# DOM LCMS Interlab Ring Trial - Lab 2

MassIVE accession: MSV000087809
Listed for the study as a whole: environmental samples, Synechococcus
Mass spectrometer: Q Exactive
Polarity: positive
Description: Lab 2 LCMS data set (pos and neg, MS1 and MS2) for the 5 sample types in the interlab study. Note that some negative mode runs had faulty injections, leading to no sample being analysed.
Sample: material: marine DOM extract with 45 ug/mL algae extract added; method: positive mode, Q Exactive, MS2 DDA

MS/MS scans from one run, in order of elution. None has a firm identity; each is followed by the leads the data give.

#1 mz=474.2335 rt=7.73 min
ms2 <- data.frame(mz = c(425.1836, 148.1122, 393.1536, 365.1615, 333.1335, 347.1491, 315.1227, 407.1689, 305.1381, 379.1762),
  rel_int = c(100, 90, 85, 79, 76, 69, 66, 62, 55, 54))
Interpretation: Best ion formula, uncertain: C22H36NO10+. Confidence 0.69.
Annotated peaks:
  m/z 347.1491 C19H23O6+
  m/z 379.1762 C20H27O7+ (loss of C2H9NO3)
  m/z 393.1536 C20H25O8+ (loss of C2H11NO2)
  m/z 407.1689 C21H27O8+ (loss of CH9NO2)

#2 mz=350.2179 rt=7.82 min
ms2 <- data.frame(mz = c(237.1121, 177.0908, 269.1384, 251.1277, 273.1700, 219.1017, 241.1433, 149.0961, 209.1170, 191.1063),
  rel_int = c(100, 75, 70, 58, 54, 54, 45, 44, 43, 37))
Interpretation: Formula candidates: C16H32NO7+ (score 0.67, explains 82%). Top candidate: [M+NH4]+ of C16H28O7. Under C16H32NO7+: peaks explained: 273.1700 C14H25O5+, 269.1384 C14H21O5+, 251.1277 C14H19O4+, 241.1433 C13H21O4+, 237.1121 C13H17O4+, 219.1017 C13H15O3+, 191.1063 C12H15O2+, 177.0908 C11H13O2+, 149.0961 C10H13O+. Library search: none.

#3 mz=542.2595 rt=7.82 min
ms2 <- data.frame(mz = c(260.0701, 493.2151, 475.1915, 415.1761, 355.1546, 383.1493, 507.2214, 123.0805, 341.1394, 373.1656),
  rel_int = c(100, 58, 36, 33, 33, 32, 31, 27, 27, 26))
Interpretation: Precursor loses H2O + NH3 to 507.2214. Formula: undetermined. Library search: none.

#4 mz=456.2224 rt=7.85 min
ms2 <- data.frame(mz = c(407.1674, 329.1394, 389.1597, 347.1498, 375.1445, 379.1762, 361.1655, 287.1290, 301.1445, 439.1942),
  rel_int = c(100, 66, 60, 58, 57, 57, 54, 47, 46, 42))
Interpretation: C22H34NO9+; most likely C22H30O9 as [M+NH4]+. No structure assigned. Confidence 0.97.
Annotated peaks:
  m/z 329.1394 C19H21O5+
  m/z 347.1498 C19H23O6+
  m/z 361.1655 C20H25O6+ (loss of C2H9NO3)
  m/z 375.1445 C20H23O7+ (loss of C2H11NO2)
  m/z 379.1762 C20H27O7+ (loss of C2H7NO2)
  m/z 389.1597 C21H25O7+ (loss of CH9NO2)

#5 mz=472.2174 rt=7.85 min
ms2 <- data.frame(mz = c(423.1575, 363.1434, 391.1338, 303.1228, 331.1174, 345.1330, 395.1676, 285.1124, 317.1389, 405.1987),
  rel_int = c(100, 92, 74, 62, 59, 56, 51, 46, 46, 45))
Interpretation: Ion formula C22H34NO10+; adduct and structure open.

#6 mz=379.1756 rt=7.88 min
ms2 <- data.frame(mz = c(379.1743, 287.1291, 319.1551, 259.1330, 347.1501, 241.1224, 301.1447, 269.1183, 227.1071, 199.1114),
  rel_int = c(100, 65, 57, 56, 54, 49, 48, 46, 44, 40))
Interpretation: C20H27O7+; most likely C20H26O7 as [M+H]+. No structure assigned. Confidence 0.73.
Annotated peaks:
  m/z 199.1114 C14H15O+
  m/z 227.1071 C15H15O2+
  m/z 241.1224 C16H17O2+
  m/z 259.1330 C16H19O3+
  m/z 269.1183 C17H17O3+
  m/z 287.1291 C17H19O4+ (loss of C3H8O3)
  m/z 301.1447 C18H21O4+ (loss of C2H6O3)
  m/z 319.1551 C18H23O5+ (loss of C2H4O2)
  m/z 347.1501 C19H23O6+ (loss of CH4O)
  m/z 379.1743 precursor

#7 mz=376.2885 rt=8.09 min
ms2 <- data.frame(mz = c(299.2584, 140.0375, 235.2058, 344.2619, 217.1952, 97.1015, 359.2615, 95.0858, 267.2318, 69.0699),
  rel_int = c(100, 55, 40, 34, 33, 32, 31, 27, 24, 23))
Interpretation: Best ion formula, uncertain: C20H42NO3S+. Confidence 0.57.
Annotated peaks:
  m/z 69.0699 C5H9+
  m/z 95.0858 C7H11+
  m/z 97.1015 C7H13+
  m/z 140.0375 C3H10NO3S+
  m/z 267.2318 C17H31O2+
  m/z 299.2584 C18H35O3+ (loss of C2H7NS)
  m/z 344.2619 C19H38NO2S+ (loss of CH4O)
  m/z 359.2615 C20H39O3S+ (loss of NH3)

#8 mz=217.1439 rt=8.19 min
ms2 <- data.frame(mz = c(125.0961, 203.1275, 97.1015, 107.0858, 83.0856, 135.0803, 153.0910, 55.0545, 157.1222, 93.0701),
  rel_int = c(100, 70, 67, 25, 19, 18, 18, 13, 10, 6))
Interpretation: [M+H]+ of C11H20O4, probably Dimethyl azelate, COC(=O)CCCCCCCC(=O)OC. Class: Fatty Acyls. Confidence 0.71.
Annotated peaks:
  m/z 55.0545 C4H7+
  m/z 83.0856 C6H11+
  m/z 93.0701 C7H9+
  m/z 97.1015 C7H13+
  m/z 107.0858 C8H11+
  m/z 125.0961 C8H13O+ (loss of C3H8O3)
  m/z 135.0803 C9H11O+ (loss of C2H10O3)
  m/z 153.0910 C9H13O2+ (loss of C2H8O2)
  m/z 157.1222 C9H17O2+ (piece *CCCCCCCC(=O)OC)
  m/z 203.1275 C10H19O4+ (loss of CH2)
Chance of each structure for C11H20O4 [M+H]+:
  Dimethyl azelate, COC(=O)CCCCCCCC(=O)OC 0.71
  10-Methoxy-10-oxodecanoic acid, COC(=O)CCCCCCCCC(=O)O 0.04
  not listed 0.25

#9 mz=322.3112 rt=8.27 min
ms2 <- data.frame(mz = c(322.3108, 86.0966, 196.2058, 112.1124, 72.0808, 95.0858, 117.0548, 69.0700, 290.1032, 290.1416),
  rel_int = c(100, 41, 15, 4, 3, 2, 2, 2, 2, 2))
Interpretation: Best ion formula, uncertain: C21H40NO+. Confidence 0.82.
Annotated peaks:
  m/z 69.0700 C5H9+
  m/z 72.0808 C4H10N+
  m/z 86.0966 C5H12N+
  m/z 95.0858 C7H11+
  m/z 112.1124 C7H14N+
  m/z 196.2058 C13H26N+
  m/z 322.3108 precursor

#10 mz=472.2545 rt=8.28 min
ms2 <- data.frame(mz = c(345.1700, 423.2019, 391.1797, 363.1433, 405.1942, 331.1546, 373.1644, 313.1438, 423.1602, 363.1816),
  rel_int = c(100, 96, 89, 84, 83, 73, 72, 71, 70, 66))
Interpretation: C23H38NO9+; most likely C23H34O9 as [M+NH4]+. No structure assigned.

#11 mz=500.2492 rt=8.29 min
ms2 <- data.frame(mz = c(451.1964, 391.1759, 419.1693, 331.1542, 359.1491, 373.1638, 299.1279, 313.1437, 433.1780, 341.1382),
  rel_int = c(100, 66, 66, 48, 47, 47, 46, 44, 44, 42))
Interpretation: Best ion formula, uncertain: C24H38NO10+. Confidence 0.89.
Annotated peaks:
  m/z 373.1638 C21H25O6+
  m/z 391.1759 C21H27O7+
  m/z 419.1693 C22H27O8+ (loss of C2H11NO2)
  m/z 451.1964 C23H31O9+ (loss of CH7NO)

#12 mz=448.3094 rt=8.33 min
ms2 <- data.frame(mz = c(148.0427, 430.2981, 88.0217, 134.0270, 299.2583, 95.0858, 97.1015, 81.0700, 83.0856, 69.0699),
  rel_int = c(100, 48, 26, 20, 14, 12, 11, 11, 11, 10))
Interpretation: Best ion formula, uncertain: C23H46NO5S+. Confidence 0.76.
Annotated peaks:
  m/z 69.0699 C5H9+
  m/z 81.0700 C6H9+
  m/z 83.0856 C6H11+
  m/z 88.0217 C3H6NS+
  m/z 95.0858 C7H11+
  m/z 97.1015 C7H13+
  m/z 134.0270 C4H8NO2S+
  m/z 148.0427 C5H10NO2S+
  m/z 299.2583 C18H35O3+
  m/z 430.2981 C23H44NO4S+ (loss of H2O)

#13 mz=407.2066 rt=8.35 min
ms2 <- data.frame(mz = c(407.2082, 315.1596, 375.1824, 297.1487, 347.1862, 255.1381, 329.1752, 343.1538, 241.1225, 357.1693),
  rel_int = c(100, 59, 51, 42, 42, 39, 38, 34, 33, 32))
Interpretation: C22H31O7+; most likely C22H30O7 as [M+H]+. No structure assigned. Confidence 0.85.
Annotated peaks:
  m/z 241.1225 C16H17O2+
  m/z 255.1381 C17H19O2+
  m/z 297.1487 C19H21O3+
  m/z 315.1596 C19H23O4+ (loss of C3H8O3)
  m/z 329.1752 C20H25O4+ (loss of C2H6O3)
  m/z 343.1538 C20H23O5+ (loss of C2H8O2)
  m/z 347.1862 C20H27O5+ (loss of C2H4O2)
  m/z 357.1693 C21H25O5+ (loss of CH6O2)
  m/z 407.2082 precursor

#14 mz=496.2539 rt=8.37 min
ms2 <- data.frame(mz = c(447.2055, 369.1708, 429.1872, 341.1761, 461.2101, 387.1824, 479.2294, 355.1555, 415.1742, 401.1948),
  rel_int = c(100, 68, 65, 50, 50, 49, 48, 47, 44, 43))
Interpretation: Ion formula C25H38NO9+; adduct and structure open. Confidence 1.00.
Annotated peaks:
  m/z 369.1708 C22H25O5+
  m/z 401.1948 C23H29O6+ (loss of C2H9NO3)
  m/z 415.1742 C23H27O7+ (loss of C2H11NO2)
  m/z 479.2294 C25H35O9+ (loss of NH3)

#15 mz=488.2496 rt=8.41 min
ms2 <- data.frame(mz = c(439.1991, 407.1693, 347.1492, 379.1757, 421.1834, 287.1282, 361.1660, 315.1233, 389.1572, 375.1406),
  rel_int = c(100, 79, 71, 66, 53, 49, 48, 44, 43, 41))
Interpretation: Ion formula C23H38NO10+; adduct and structure open. This ion alone may not settle the call. Confidence 0.91.
Annotated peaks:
  m/z 361.1660 C20H25O6+
  m/z 379.1757 C20H27O7+
  m/z 407.1693 C21H27O8+ (loss of C2H11NO2)

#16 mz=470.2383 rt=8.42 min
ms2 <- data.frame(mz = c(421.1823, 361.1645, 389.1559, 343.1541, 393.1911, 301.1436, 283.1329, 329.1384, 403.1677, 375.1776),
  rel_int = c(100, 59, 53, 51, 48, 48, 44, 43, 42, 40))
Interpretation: Ion formula C23H36NO9+; adduct and structure open.

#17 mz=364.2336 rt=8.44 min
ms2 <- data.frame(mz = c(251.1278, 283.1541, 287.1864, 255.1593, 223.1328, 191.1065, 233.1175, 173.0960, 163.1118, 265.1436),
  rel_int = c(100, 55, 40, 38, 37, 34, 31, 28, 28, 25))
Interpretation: Best ion formula, uncertain: C17H34NO7+. This ion alone may not settle the call. Confidence 0.74.
Annotated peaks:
  m/z 163.1118 C11H15O+
  m/z 173.0960 C12H13O+
  m/z 191.1065 C12H15O2+
  m/z 233.1175 C14H17O3+
  m/z 251.1278 C14H19O4+
  m/z 255.1593 C14H23O4+
  m/z 265.1436 C15H21O4+ (loss of C2H13NO3)
  m/z 283.1541 C15H23O5+ (loss of C2H11NO2)
  m/z 287.1864 C15H27O5+ (loss of C2H7NO2)

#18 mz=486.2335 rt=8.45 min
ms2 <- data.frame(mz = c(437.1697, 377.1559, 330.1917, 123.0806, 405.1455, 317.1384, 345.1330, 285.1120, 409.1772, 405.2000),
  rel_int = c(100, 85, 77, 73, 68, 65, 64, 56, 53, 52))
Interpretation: Best ion formula, uncertain: C23H36NO10+. Confidence 0.57.
Annotated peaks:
  m/z 330.1917 C16H28NO6+
  m/z 405.2000 C18H31NO9+•

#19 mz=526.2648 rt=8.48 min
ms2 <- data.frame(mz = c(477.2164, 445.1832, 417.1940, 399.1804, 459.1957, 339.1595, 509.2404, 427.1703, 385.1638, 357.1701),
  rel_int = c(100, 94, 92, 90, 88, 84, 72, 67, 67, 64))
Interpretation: Ion formula C26H40NO10+; adduct and structure open. Confidence 1.00.
Annotated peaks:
  m/z 399.1804 C23H27O6+
  m/z 509.2404 C26H37O10+ (loss of NH3)

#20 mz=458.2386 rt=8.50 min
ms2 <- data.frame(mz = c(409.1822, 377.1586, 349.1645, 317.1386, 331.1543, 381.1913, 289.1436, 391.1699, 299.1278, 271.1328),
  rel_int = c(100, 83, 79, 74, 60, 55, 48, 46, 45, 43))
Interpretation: Ion formula C22H36NO9+; adduct and structure open. Confidence 0.91.
Annotated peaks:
  m/z 331.1543 C19H23O5+
  m/z 349.1645 C19H25O6+
  m/z 377.1586 C20H25O7+ (loss of C2H11NO2)
  m/z 381.1913 C20H29O7+ (loss of C2H7NO2)

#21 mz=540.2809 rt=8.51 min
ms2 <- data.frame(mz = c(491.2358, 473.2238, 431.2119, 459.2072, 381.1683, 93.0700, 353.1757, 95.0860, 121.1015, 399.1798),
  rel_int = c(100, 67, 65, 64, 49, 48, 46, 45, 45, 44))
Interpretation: Best ion formula, uncertain: C27H42NO10+. The call may need more than this one scan. Confidence 0.55.
Annotated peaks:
  m/z 93.0700 C7H9+
  m/z 95.0860 C7H11+
  m/z 121.1015 C9H13+
  m/z 473.2238 C22H35NO10+•

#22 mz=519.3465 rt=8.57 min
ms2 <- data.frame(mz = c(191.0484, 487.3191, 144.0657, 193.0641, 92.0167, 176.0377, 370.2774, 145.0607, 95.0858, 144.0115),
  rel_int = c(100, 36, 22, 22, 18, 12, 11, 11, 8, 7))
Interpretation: Precursor loses CH4O to 487.3191. Formula candidates: C26H51N2O6S+ (score 0.52, explains 100%). Under C26H51N2O6S+: fragments: 487.3191 C25H47N2O5S+, 370.2774 C21H40NO2S+, 176.0377 C6H10NO3S+, 145.0607 C5H9N2O3+, 144.0657 C6H10NO3+, 144.0115 C5H6NO2S+, 95.0858 C7H11+, 92.0167 C2H6NOS+. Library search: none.

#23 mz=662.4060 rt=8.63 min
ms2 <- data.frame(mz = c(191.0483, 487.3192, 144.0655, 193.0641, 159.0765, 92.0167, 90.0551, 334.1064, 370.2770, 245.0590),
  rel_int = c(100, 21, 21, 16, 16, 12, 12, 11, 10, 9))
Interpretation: Low-mass fragments fit 159.0765 C6H11N2O3+, 144.0655 C6H10NO3+, 90.0551 C3H8NO2+. Formula: undetermined. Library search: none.

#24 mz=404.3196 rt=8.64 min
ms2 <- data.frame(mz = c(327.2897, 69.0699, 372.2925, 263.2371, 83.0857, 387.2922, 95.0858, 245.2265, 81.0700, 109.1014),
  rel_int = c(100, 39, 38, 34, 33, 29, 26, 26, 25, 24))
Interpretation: Precursor loses NH3 to 387.2922, CH4O to 372.2925. Formula candidates: C22H46NO3S+ (score 0.82, explains 89%). Top candidate: [M+H]+ of C22H45NO3S. Under C22H46NO3S+: assigned ions: 387.2922 C22H43O3S+, 372.2925 C21H42NO2S+, 327.2897 C20H39O3+, 109.1014 C8H13+, 95.0858 C7H11+, 83.0857 C6H11+, 81.0700 C6H9+, 69.0699 C5H9+. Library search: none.

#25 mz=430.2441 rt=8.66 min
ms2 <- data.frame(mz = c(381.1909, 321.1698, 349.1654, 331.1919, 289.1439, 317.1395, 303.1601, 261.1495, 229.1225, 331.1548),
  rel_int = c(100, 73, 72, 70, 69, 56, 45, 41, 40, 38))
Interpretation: Best ion formula, uncertain: C21H36NO8+. Confidence 0.58.
Annotated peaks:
  m/z 229.1225 C15H17O2+
  m/z 303.1601 C18H23O4+
  m/z 317.1395 C18H21O5+
  m/z 321.1698 C18H25O5+
  m/z 331.1548 C19H23O5+ (loss of C2H13NO3)
  m/z 331.1919 C20H27O4+ (loss of CH9NO4)
  m/z 349.1654 C19H25O6+ (loss of C2H11NO2)
  m/z 381.1909 C20H29O7+ (loss of CH7NO)

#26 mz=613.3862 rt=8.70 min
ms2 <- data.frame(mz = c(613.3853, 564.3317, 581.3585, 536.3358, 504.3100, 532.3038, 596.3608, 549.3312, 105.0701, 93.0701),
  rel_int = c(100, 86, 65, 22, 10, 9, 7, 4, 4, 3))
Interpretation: Precursor loses CH4O to 581.3585. Formula candidates: C35H53N2O7+ (score 0.68, explains 97%). Top candidate: [M+NH4]+ of C35H49NO7. Under C35H53N2O7+: fragment formulas: 596.3608 C35H50NO7+, 581.3585 C34H49N2O6+, 564.3317 C34H46NO6+, 549.3312 C33H45N2O5+, 536.3358 C33H46NO5+, 532.3038 C33H42NO5+, 504.3100 C32H42NO4+, 105.0701 C8H9+, 93.0701 C7H9+. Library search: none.

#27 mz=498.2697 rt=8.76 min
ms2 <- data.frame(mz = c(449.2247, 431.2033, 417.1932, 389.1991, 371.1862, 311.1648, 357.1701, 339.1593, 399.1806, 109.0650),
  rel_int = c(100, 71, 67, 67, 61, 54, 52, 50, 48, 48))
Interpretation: Ion formula C25H40NO9+; adduct and structure open. Confidence 1.00.
Annotated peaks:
  m/z 109.0650 C7H9O+
  m/z 371.1862 C22H27O5+
  m/z 399.1806 C23H27O6+ (loss of C2H13NO3)

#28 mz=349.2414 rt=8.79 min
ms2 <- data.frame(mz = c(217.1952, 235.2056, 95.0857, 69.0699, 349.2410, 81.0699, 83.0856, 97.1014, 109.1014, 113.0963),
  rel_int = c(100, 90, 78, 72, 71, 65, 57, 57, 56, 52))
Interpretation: Formula candidates: C18H37O4S+ (score 0.85, explains 96%). Top candidate: [M+H]+ of C18H36O4S. Under C18H37O4S+: assigned ions: 235.2056 C16H27O+, 217.1952 C16H25+, 113.0963 C7H13O+, 109.1014 C8H13+, 97.1014 C7H13+, 95.0857 C7H11+, 83.0856 C6H11+, 81.0699 C6H9+, 69.0699 C5H9+. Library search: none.

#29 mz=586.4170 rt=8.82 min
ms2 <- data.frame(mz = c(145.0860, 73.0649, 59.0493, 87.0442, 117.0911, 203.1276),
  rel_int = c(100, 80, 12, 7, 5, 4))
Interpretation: C28H60NO11+; most likely C28H56O11 as [M+NH4]+. No structure assigned. Confidence 0.75.
Annotated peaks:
  m/z 59.0493 C3H7O+
  m/z 73.0649 C4H9O+
  m/z 87.0442 C4H7O2+
  m/z 117.0911 C6H13O2+
  m/z 145.0860 C7H13O3+
  m/z 203.1276 C10H19O4+

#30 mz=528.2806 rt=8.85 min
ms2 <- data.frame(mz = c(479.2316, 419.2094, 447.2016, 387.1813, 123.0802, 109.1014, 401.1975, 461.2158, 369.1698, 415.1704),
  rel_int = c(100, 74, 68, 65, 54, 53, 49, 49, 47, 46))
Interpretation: C26H42NO10+; most likely C26H38O10 as [M+NH4]+. No structure assigned. Confidence 0.92.
Annotated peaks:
  m/z 109.1014 C8H13+
  m/z 401.1975 C23H29O6+
  m/z 447.2016 C24H31O8+ (loss of C2H11NO2)
  m/z 461.2158 C25H33O8+ (loss of CH9NO2)

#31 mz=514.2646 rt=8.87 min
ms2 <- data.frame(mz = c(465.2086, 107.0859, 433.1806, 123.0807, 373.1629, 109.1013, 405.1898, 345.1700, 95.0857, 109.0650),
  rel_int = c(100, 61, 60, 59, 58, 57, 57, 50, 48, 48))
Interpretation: C25H40NO10+; most likely C25H36O10 as [M+NH4]+. No structure assigned. Confidence 0.85.
Annotated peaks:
  m/z 95.0857 C7H11+
  m/z 107.0859 C8H11+
  m/z 109.0650 C7H9O+
  m/z 109.1013 C8H13+
  m/z 405.1898 C22H29O7+

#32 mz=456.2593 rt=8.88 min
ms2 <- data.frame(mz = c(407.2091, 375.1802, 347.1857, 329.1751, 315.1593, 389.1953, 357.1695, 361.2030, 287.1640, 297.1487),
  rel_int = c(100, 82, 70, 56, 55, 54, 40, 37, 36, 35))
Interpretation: Ion formula C23H38NO8+; adduct and structure open. Confidence 0.98.
Annotated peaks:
  m/z 329.1751 C20H25O4+
  m/z 347.1857 C20H27O5+
  m/z 357.1695 C21H25O5+ (loss of C2H13NO3)
  m/z 375.1802 C21H27O6+ (loss of C2H11NO2)
  m/z 389.1953 C22H29O6+ (loss of CH9NO2)

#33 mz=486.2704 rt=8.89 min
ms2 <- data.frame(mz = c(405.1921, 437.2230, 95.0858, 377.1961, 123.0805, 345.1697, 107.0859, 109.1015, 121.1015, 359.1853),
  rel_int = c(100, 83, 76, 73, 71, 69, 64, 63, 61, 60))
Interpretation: Best ion formula, uncertain: C24H40NO9+. Confidence 0.59.
Annotated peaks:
  m/z 95.0858 C7H11+
  m/z 107.0859 C8H11+
  m/z 109.1015 C8H13+
  m/z 121.1015 C9H13+
  m/z 359.1853 C21H27O5+
  m/z 377.1961 C21H29O6+
  m/z 405.1921 C22H29O7+ (loss of C2H11NO2)

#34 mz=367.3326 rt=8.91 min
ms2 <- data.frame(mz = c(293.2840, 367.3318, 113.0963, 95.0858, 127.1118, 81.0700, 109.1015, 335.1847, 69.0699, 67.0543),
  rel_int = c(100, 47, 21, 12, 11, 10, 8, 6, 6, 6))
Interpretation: Best ion formula, uncertain: C22H43N2O2+. The call may need more than this one scan. Confidence 0.61.
Annotated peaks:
  m/z 67.0543 C5H7+
  m/z 69.0699 C5H9+
  m/z 81.0700 C6H9+
  m/z 95.0858 C7H11+
  m/z 109.1015 C8H13+
  m/z 113.0963 C7H13O+
  m/z 127.1118 C8H15O+
  m/z 293.2840 C20H37O+ (loss of C2H6N2O)
  m/z 367.3318 precursor
